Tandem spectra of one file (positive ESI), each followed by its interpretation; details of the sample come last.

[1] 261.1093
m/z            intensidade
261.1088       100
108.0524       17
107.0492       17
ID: Tentative composition C13H18NaO4+. This ion alone may not settle the call. Energy setting: 28.

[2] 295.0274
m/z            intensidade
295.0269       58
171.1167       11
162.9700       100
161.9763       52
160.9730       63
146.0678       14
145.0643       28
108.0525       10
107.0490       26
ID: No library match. No formula scored well. Low-mass fragments fit 145.0643 C10H9O+, 107.0490 C7H7O+. Energy setting: 28.

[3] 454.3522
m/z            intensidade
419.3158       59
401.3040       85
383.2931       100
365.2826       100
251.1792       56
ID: C26H48NO5+; most likely C26H44O5 as [M+NH4]+. No structure assigned. Energy setting: 28.
Annotated peaks: 419.3158 = C26H43O4+ loss of H2O + NH3; 401.3040 = C26H41O3+ loss of 2 H2O + NH3; 383.2931 = C26H39O2+ loss of H9NO3; 365.2826 = C26H37O+ loss of H11NO4
Chance of each structure for C26H44O5 [M+NH4]+: Dihomocholic acid, CC(CCCCC(=O)O)C1CCC2C3C(O)CC4CC(O)CCC4(C)C3CC(O)C12C 0.27; CC(CCC(=O)O)C1CCC2C3C(O)C(CCO)C4CC(O)CCC4(C)C3CCC12C 0.13; Dihomoavicholic acid, CC(CCCCC(=O)O)C1C(O)CC2C3C(O)CC4CC(O)CCC4(C)C3CCC21C 0.03; other 0.57
